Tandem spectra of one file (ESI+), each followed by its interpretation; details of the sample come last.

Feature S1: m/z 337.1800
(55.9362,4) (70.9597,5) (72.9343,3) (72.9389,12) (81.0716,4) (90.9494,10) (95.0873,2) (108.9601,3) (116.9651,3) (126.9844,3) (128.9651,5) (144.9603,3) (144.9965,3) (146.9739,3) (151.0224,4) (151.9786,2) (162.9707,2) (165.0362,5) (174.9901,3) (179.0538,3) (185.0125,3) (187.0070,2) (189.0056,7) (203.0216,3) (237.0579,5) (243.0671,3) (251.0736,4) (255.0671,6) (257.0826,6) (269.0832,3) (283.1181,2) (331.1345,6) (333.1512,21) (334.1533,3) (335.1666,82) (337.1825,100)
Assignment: Reads as iron adduct ion (FeC18H33O2+). (p = 0.58). Retention 8.4 min.

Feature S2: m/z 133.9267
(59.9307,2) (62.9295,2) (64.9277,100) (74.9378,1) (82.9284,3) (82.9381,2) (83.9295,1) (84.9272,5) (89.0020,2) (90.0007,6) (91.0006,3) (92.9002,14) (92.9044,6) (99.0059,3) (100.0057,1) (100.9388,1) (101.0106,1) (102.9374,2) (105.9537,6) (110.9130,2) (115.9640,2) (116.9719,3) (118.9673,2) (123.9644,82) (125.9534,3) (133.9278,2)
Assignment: Reads as inorganic or metal-containing ion. (p = 0.80). Retention 8.2 min.

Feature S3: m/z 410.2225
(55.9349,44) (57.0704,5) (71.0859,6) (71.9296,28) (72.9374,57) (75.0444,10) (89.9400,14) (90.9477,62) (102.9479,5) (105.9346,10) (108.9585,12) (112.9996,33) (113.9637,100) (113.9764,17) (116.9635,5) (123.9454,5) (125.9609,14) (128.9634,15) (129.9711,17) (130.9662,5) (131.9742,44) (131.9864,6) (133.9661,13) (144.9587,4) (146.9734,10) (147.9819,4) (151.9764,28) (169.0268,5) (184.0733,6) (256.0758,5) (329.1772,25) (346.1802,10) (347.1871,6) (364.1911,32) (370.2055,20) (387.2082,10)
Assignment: Fragments with one fitting formula: 75.0444 C3H7O2+, 71.0859 C5H11+. Retention 8.2 min.

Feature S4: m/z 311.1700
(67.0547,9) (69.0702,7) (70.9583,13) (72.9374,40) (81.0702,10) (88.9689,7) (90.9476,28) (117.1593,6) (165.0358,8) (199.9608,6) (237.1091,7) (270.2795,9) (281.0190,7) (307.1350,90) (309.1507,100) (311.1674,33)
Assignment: Fragments with one fitting formula: 81.0702 C6H9+, 69.0702 C5H9+, 67.0547 C5H7+. Retention 8.3 min.

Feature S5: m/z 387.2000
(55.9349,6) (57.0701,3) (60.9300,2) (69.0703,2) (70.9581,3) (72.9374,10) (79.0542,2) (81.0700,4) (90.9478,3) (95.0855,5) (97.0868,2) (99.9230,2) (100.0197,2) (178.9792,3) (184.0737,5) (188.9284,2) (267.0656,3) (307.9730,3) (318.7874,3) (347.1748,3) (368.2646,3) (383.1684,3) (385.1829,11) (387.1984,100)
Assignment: Fragments with one fitting formula: 95.0855 C7H11+, 81.0700 C6H9+, 79.0542 C6H7+, 69.0703 C5H9+, 57.0701 C4H9+. Retention 8.3 min.

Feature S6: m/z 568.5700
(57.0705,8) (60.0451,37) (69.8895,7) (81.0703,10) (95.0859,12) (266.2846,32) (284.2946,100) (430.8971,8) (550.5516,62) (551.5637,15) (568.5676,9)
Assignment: Likely the lipid Cer 36:0;O2 (C36H73NO3, [M+H]+). (p = 0.89). Retention 8.2 min.
Peak formulas, by exact mass: 568.5676: C36H74NO3+ (precursor) | 284.2946: C18H38NO+ | 266.2846: C18H36N+ | 95.0859: C7H11+ | 81.0703: C6H9+ | 60.0451: C2H6NO+ | 57.0705: C4H9+

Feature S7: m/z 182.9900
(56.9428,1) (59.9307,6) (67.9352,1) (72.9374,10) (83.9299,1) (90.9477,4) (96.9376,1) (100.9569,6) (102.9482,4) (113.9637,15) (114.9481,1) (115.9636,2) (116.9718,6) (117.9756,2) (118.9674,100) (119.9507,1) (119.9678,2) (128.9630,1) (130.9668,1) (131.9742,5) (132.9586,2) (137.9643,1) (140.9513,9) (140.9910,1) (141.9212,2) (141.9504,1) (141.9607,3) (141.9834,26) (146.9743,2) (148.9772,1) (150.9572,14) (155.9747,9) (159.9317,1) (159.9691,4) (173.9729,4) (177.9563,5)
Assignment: Reads as inorganic or metal-containing ion. (p = 0.80). Retention 8.3 min.

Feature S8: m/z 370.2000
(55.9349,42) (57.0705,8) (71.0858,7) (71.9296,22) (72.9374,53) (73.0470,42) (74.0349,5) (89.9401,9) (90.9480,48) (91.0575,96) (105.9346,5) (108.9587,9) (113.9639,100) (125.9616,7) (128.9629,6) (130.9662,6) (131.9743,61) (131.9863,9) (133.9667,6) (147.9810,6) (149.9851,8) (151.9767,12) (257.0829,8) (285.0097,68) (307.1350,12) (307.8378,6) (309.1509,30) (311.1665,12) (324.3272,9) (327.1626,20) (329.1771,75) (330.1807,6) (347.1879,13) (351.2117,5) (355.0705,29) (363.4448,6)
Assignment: Reads as iron adduct ion (FeC14H35N4O2Na+). (p = 0.56). Retention 8.3 min.

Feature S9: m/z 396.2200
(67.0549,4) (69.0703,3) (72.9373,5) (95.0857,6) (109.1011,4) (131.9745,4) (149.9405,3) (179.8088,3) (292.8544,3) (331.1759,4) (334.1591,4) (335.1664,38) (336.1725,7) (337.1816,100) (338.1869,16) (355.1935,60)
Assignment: Tentative formulas, best first: C21H34NO4S+ (69% of fragment height). If right, neutral C21H33NO4S, [M+H]+. If C21H34NO4S+: main product ions: 355.1935 C19H31O4S+, 337.1816 C19H29O3S+, 335.1664 C19H27O3S+, 109.1011 C8H13+, 95.0857 C7H11+. Retention 8.3 min.

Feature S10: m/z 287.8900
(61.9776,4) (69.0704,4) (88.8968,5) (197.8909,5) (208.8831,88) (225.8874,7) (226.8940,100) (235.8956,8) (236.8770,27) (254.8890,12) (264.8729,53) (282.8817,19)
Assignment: Reads as inorganic or metal-containing ion. (p = 0.80). Retention 8.3 min.

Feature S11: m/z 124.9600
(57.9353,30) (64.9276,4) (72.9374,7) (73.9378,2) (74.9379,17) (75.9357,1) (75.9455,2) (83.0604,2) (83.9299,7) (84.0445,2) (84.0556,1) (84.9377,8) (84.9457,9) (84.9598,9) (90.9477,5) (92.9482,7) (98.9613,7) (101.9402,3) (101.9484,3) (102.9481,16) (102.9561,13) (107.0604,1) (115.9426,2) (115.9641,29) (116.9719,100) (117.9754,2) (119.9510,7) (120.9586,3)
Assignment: Reads as inorganic or metal-containing ion. (p = 0.80). Retention 8.2 min.

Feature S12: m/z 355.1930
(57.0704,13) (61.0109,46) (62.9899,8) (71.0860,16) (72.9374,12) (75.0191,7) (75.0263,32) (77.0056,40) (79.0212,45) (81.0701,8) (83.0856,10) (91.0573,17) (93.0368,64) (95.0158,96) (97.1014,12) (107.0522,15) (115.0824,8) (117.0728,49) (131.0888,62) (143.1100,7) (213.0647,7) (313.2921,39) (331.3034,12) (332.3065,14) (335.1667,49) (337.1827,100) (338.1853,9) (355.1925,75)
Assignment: Mass differences fit H2O to 337.1827. Tentative formulas, best first: C19H31O4S+ (85% of fragment height). If C19H31O4S+: fragments: 337.1827 C19H29O3S+, 131.0888 C7H15S+, 117.0728 C6H13S+, 107.0522 C4H11OS+, 97.1014 C7H13+, 95.0158 C2H7O2S+, 93.0368 C3H9OS+, 91.0573 C4H11S+, 83.0856 C6H11+, 81.0701 C6H9+, 79.0212 C2H7OS+, 77.0056 C2H5OS+, 75.0263 C3H7S+, 71.0860 C5H11+, 62.9899 CH3OS+, 61.0109 C2H5S+, 57.0704 C4H9+. Retention 8.4 min.

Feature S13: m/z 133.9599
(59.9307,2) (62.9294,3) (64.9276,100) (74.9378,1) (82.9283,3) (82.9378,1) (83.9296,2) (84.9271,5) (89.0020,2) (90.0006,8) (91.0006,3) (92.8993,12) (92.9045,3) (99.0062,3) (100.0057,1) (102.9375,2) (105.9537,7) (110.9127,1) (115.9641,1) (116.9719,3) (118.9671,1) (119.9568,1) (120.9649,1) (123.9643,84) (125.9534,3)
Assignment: Reads as inorganic or metal-containing ion. (p = 0.80). Retention 8.2 min.

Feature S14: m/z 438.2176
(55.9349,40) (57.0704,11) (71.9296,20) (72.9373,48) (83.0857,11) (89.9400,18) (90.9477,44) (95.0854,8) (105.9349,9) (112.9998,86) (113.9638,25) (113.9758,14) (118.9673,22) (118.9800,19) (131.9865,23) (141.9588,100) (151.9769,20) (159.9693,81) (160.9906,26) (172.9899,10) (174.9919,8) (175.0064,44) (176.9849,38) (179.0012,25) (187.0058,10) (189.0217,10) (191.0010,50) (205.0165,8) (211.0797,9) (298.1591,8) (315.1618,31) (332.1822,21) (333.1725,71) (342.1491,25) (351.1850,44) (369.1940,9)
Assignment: Fragments with one fitting formula: 95.0854 C7H11+, 83.0857 C6H11+, 57.0704 C4H9+. Retention 8.2 min.

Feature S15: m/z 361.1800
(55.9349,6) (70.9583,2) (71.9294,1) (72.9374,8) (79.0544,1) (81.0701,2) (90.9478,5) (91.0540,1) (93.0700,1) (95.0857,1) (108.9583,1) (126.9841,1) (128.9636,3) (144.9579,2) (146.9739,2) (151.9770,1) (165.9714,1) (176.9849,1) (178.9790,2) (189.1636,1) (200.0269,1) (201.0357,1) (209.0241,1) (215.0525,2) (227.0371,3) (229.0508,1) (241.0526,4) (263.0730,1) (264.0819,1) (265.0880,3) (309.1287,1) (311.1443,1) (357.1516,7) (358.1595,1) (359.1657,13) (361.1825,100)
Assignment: Reads as iron adduct ion (FeC18H31N3O+). (p = 0.78). Retention 8.1 min.

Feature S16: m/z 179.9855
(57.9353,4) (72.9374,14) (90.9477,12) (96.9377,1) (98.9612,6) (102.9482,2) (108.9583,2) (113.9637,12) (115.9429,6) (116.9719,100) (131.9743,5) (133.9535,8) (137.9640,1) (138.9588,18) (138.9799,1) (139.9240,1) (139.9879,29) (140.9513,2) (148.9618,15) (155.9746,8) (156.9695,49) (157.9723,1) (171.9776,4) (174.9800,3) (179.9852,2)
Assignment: Reads as iron adduct ion (FeC5H6N3O+). (p = 0.97). Retention 8.3 min.

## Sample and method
Organism or sample type: Mus musculus
Mass spectrometer: Q Exactive
Preparation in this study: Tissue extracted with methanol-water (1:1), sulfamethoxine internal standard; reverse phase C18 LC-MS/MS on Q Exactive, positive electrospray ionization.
Sample: material: kidney; method: C18 reverse phase, positive ESI, Q Exactive; sex: female; extract: methanol-water (1:1)
Project: ABX 3D Mouse Plates 17-21
